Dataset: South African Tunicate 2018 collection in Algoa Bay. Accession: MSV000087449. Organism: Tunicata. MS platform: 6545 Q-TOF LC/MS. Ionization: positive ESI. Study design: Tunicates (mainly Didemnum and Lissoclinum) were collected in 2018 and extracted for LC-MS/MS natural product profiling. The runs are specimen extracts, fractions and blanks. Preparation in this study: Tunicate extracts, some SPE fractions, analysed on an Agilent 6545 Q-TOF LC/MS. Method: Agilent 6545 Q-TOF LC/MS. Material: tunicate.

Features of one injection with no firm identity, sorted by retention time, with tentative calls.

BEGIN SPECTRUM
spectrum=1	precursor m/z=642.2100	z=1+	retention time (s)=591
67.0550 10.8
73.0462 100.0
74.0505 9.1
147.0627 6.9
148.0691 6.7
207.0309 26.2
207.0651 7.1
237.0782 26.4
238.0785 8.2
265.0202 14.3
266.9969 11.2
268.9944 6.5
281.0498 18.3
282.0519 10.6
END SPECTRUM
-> Likely siloxane background ion. This scan alone may not settle the call. (p = 0.93)

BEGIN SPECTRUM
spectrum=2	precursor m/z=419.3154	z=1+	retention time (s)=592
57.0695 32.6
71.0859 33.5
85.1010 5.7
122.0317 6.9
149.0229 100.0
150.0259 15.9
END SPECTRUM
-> Tentative formulas, best first: C26H43O4+ (62% of fragment height). If right, neutral C26H42O4, [M+H]+. Under C26H43O4+: assigned ions: 149.0229 C8H5O3+, 85.1010 C6H13+, 71.0859 C5H11+, 57.0695 C4H9+. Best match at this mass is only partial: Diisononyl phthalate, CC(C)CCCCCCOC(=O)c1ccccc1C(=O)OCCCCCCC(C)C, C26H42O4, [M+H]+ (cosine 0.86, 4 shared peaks).

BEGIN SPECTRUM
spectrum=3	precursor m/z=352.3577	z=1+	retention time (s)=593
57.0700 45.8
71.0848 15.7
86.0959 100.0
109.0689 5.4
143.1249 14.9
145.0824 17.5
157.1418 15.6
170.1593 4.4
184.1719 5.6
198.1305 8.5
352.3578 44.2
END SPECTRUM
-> Best ion formula, uncertain: C23H46NO+. This scan alone may not settle the call. (p = 0.73).
Assigned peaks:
- 57.0700 = C4H9+
- 71.0848 = C5H11+
- 86.0959 = C5H12N+
- 352.3578 = precursor

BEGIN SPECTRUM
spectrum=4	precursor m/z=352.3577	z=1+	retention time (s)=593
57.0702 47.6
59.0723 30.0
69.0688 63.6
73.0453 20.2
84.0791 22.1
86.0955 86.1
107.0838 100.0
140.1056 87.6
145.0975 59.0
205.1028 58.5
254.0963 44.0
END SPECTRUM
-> Ion formula C23H46NO+; adduct and structure open. This scan alone may not settle the call.

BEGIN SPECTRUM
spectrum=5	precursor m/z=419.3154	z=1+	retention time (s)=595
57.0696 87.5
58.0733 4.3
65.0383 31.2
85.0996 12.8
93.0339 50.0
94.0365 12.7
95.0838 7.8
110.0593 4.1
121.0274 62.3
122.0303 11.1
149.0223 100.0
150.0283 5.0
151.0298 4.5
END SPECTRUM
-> C26H43O4+; most likely C26H42O4 as [M+H]+. No structure assigned. Class: Benzene and substituted derivatives. This scan alone may not settle the call. (p = 0.93).
Assigned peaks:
- 57.0696 = C4H9+
- 65.0383 = C5H5+
- 93.0339 = C6H5O+
- 121.0274 = C7H5O2+
- 149.0223 = C8H5O3+

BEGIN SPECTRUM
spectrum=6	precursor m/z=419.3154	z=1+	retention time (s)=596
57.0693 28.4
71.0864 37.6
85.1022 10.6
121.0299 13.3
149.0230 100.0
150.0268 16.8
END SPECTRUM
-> C26H43O4+; most likely C26H42O4 as [M+H]+. No structure assigned. Class: Benzene and substituted derivatives. This scan alone may not settle the call. (p = 0.91).
Candidates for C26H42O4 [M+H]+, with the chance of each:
- Diisononyl phthalate, CC(C)CCCCCCOC(=O)c1ccccc1C(=O)OCCCCCCC(C)C: 0.13
- Octyl decyl phthalate, CCCCCCCCCCOC(=O)c1ccccc1C(=O)OCCCCCCCC: 0.09
- Dinonyl phthalate, CCCCCCCCCOC(=O)c1ccccc1C(=O)OCCCCCCCCC: 0.04
- 1-O-heptyl 2-O-undecyl benzene-1,2-dicarboxylate, CCCCCCCCCCCOC(=O)c1ccccc1C(=O)OCCCCCCC: 0.03
- none of these: 0.71
Assigned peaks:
- 57.0693 = C4H9+
- 71.0864 = C5H11+
- 149.0230 = C8H5O3+

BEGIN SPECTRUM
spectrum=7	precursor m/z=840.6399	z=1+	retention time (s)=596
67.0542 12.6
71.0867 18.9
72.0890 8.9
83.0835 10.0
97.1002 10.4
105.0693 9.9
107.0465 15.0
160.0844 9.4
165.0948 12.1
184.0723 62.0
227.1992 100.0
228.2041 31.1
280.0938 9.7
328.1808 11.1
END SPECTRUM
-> Low-mass fragments fit 105.0693 C8H9+, 97.1002 C7H13+, 67.0542 C5H7+. No confident formula. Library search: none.

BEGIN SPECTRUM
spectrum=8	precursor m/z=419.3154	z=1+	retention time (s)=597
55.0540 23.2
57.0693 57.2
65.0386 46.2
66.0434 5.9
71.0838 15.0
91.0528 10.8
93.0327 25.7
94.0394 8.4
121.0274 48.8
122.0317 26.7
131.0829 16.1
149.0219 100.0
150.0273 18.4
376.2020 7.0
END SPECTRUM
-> C26H43O4+; most likely C26H42O4 as [M+H]+. No structure assigned. Class: Benzene and substituted derivatives. This scan alone may not settle the call. (p = 0.93).
Assigned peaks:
- 55.0540 = C4H7+
- 57.0693 = C4H9+
- 65.0386 = C5H5+
- 93.0327 = C6H5O+
- 121.0274 = C7H5O2+
